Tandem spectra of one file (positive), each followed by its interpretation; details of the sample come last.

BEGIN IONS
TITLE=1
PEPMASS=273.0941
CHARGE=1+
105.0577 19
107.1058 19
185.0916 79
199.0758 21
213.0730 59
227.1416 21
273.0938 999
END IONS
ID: Mass differences fit C2H4O2 to 213.0730. Ion formula probably C10H18NaO7+. This scan alone may not settle the call. Eluted at 206 s.

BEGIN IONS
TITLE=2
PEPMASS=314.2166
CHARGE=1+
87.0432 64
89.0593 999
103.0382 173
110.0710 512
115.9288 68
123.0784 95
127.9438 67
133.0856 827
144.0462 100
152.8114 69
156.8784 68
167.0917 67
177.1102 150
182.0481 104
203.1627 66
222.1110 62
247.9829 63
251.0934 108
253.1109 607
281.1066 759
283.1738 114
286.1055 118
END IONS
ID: Mass differences fit CH5N to 283.1738. Peaks explained: 283.1738 C12H27O7+, 133.0856 C6H13O3+, 103.0382 C4H7O3+, 89.0593 C4H9O2+. Ion C13H32NO7+, likely [M+NH4]+ of C13H28O7; structure open. Eluted at 224 s.

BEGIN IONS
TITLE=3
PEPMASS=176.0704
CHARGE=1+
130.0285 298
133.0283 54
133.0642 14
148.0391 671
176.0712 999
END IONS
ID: Mass differences fit C2H4 to 148.0391, C2H6O to 130.0285. Fragment formulas: 148.0391 C8H6NO2+, 133.0283 C8H5O2+. Tentatively 2-ethylisoindole-1,3-dione, CCN1C(=O)c2ccccc2C1=O (C10H9NO2, [M+H]+). Eluted at 211 s.
Candidates for C10H9NO2 [M+H]+, with the chance of each: 2-ethylisoindole-1,3-dione, CCN1C(=O)c2ccccc2C1=O: 57%; none of these: 43%

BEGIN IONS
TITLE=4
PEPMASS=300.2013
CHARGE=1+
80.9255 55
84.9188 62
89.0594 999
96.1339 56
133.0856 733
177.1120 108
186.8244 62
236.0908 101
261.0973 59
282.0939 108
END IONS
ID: [M+NH4]+ of C12H26O7, probably Hexaethylene glycol, OCCOCCOCCOCCOCCOCCO. This scan alone may not settle the call. Eluted at 217 s.
Candidates for C12H26O7 [M+NH4]+, with the chance of each: Hexaethylene glycol, OCCOCCOCCOCCOCCOCCO: 84%; none of these: 16%

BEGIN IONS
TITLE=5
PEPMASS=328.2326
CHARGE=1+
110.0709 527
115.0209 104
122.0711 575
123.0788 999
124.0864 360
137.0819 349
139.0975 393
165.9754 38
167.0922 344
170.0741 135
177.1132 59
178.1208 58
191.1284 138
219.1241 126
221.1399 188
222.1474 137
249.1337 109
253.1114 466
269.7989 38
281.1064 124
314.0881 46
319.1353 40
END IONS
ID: Ion formula probably C14H34NO7+. This scan alone may not settle the call. Some main peaks are unassigned, so the spectrum may be mixed. Eluted at 196 s.

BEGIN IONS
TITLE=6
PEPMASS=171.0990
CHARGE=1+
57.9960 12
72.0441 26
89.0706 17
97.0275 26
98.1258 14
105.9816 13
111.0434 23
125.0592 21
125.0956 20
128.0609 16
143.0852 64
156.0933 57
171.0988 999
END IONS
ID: Low-mass fragments fit 125.0592 C7H9O2+, 111.0434 C6H7O2+. Eluted at 225 s.

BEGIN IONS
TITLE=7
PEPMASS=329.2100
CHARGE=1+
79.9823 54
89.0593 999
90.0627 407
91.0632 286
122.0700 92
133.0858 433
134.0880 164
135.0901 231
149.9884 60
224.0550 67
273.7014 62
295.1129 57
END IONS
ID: Low-mass fragments fit 133.0858 C6H13O3+, 89.0593 C4H9O2+. Possible markers: 133.0858 (polyethylene glycol unit), 89.0593 (polyethylene glycol unit). Eluted at 271 s.

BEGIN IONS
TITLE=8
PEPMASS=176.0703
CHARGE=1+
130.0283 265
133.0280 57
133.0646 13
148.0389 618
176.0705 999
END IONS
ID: Mass differences fit C2H4 to 148.0389, C2H6O to 130.0283. Assigned ions: 148.0389 C8H6NO2+, 133.0280 C8H5O2+. Tentatively 2-ethylisoindole-1,3-dione, CCN1C(=O)c2ccccc2C1=O (C10H9NO2, [M+H]+). Eluted at 221 s.
Candidates for C10H9NO2 [M+H]+, with the chance of each: 2-ethylisoindole-1,3-dione, CCN1C(=O)c2ccccc2C1=O: 57%; none of these: 43%

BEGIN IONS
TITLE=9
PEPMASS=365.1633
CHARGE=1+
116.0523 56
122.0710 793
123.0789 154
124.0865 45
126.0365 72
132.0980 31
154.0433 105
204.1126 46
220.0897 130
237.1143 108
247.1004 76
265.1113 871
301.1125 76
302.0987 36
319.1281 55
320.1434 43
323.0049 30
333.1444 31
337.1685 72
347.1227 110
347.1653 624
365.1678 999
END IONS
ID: Low-mass fragments fit 124.0865 C6H10N3+, 122.0710 C6H8N3+. Eluted at 221 s.

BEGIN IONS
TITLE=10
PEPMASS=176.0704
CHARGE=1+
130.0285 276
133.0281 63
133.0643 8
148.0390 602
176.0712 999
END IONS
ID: Mass differences fit C2H4 to 148.0390, C2H6O to 130.0285. Peaks explained: 148.0390 C8H6NO2+, 133.0281 C8H5O2+. Tentatively 2-ethylisoindole-1,3-dione, CCN1C(=O)c2ccccc2C1=O (C10H9NO2, [M+H]+). Eluted at 204 s.
Candidates for C10H9NO2 [M+H]+, with the chance of each: 2-ethylisoindole-1,3-dione, CCN1C(=O)c2ccccc2C1=O: 57%; none of these: 43%

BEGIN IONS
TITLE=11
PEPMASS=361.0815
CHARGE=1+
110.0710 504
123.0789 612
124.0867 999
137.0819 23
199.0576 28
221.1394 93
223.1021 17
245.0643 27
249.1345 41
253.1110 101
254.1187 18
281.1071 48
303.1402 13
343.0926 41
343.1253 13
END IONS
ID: Low-mass fragments fit 124.0867 C6H10N3+, 110.0710 C5H8N3+. Possible markers: 110.0710 (histidine immonium). Eluted at 285 s.

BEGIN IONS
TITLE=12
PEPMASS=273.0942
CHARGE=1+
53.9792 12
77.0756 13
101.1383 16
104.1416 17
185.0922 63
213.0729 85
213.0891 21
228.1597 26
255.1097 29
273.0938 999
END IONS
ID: Mass differences fit C2H4O2 to 213.0729. Ion formula probably C10H18NaO7+. This scan alone may not settle the call. Eluted at 216 s.

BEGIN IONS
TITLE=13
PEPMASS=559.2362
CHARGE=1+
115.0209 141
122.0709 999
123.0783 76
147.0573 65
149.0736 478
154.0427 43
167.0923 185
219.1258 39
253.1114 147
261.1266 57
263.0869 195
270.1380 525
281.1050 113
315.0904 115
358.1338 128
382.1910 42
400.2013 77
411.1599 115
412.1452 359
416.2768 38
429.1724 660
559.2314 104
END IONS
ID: Fragments: 429.1724 C17H29N6O3S2+, 270.1380 C11H20N5OS+, 122.0709 C6H8N3+. Ion C23H39N6O6S2+, likely [M+H]+ of C23H38N6O6S2; structure open. Eluted at 227 s.
Candidates for C23H38N6O6S2 [M+H]+, with the chance of each: CC(=C(CCO)SSCCNC(=O)CCNC(=O)C(O)C(C)(C)CO)N(C=O)Cc1cnc(C)nc1N (in silico): 10%; none of these: 90%

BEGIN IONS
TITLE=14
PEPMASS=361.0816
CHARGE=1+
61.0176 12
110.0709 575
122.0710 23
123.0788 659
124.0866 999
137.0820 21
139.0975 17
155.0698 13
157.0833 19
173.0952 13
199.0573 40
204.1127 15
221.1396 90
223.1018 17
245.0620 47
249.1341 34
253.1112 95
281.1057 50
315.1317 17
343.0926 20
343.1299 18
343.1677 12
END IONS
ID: Low-mass fragments fit 124.0866 C6H10N3+, 110.0709 C5H8N3+. Possible markers: 110.0709 (histidine immonium). Eluted at 284 s.

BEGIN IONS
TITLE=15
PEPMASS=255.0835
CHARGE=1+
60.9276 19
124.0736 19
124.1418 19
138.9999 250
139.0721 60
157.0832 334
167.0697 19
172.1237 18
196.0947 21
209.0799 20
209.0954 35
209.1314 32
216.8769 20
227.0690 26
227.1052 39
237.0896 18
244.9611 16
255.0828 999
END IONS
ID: Ion C10H16NaO6+, likely [M+Na]+ of C10H16O6; structure open. This scan alone may not settle the call. Eluted at 262 s.
Candidates for C10H16O6 [M+Na]+, with the chance of each: 4-[2,2-bis(hydroxymethyl)butoxy]-4-oxobut-2-enoic acid, CCC(CO)(CO)COC(=O)C=CC(=O)O: 17%; none of these: 83%

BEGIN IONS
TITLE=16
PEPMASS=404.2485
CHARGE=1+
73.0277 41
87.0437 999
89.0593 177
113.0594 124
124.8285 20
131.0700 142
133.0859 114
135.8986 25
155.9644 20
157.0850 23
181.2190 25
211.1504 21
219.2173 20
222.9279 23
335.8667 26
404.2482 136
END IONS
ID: Ion formula probably C16H38NO10+. Another ion of the same compound would help confirm this. Eluted at 281 s.

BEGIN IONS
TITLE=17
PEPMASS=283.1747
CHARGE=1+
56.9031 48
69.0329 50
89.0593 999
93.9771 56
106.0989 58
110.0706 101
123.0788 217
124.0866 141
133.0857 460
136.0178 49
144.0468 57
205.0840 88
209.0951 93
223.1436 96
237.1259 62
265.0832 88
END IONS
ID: Peaks explained: 133.0857 C6H13O3+, 89.0593 C4H9O2+, 69.0329 C4H5O+. [M+H]+ of C12H26O7; a weak lead is Hexaethylene glycol, OCCOCCOCCOCCOCCOCCO or something close to it. Eluted at 249 s.
Candidates for C12H26O7 [M+H]+, with the chance of each: Hexaethylene glycol, OCCOCCOCCOCCOCCOCCO: 39%; none of these: 61%

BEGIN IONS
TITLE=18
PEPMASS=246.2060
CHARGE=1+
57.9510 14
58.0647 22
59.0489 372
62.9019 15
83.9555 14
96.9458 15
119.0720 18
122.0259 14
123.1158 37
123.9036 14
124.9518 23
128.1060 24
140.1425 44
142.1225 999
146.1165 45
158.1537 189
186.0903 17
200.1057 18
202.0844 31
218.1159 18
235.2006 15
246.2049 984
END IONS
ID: Main product ions: 158.1537 C9H20NO+, 142.1225 C8H16NO+, 59.0489 C3H7O+. Ion C13H28NO3+, likely [M+H]+ of C13H27NO3; structure open. Eluted at 281 s.
Candidates for C13H27NO3 [M+H]+, with the chance of each: CC(C)(O)CON1C(C)(C)CC(O)CC1(C)C: 50%; none of these: 50%

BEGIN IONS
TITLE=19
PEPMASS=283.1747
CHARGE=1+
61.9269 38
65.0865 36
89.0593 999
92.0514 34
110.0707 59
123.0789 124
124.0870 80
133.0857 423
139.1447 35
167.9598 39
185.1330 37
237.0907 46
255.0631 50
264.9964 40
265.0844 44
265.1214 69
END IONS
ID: Peaks explained: 133.0857 C6H13O3+, 89.0593 C4H9O2+. [M+H]+ of C12H26O7; a weak lead is Hexaethylene glycol, OCCOCCOCCOCCOCCOCCO or something close to it. Eluted at 268 s.
Candidates for C12H26O7 [M+H]+, with the chance of each: Hexaethylene glycol, OCCOCCOCCOCCOCCOCCO: 39%; none of these: 61%

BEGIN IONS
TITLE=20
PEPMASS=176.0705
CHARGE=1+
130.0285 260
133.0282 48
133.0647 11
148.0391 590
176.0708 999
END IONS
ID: Mass differences fit C2H4 to 148.0391, C2H6O to 130.0285. Fragments: 148.0391 C8H6NO2+, 133.0282 C8H5O2+. Tentatively 2-ethylisoindole-1,3-dione, CCN1C(=O)c2ccccc2C1=O (C10H9NO2, [M+H]+). Eluted at 219 s.
Candidates for C10H9NO2 [M+H]+, with the chance of each: 2-ethylisoindole-1,3-dione, CCN1C(=O)c2ccccc2C1=O: 57%; none of these: 43%

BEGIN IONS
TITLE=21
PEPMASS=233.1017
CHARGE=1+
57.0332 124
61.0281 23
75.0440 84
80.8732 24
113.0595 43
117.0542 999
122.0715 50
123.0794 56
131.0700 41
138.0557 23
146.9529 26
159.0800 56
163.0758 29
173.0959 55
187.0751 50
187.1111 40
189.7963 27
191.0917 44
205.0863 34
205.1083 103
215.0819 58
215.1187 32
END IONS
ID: Ion formula probably C10H17O6+. The call may need more than this one scan. Eluted at 220 s.

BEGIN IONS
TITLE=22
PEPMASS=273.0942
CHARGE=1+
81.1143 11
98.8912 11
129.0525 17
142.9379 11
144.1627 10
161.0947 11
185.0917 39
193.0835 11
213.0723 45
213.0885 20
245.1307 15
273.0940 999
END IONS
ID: Mass differences fit C2H4O2 to 213.0723. Ion formula probably C10H18NaO7+. This scan alone may not settle the call. Eluted at 213 s.

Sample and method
Source given for the study: environmental samples
Instrument: Q Exactive
Preparation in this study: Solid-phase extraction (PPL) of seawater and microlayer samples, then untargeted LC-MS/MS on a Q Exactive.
Setting: seaspray mesocosm
Extract: solid-phase extraction (PPL)
Material: sea surface microlayer
Title: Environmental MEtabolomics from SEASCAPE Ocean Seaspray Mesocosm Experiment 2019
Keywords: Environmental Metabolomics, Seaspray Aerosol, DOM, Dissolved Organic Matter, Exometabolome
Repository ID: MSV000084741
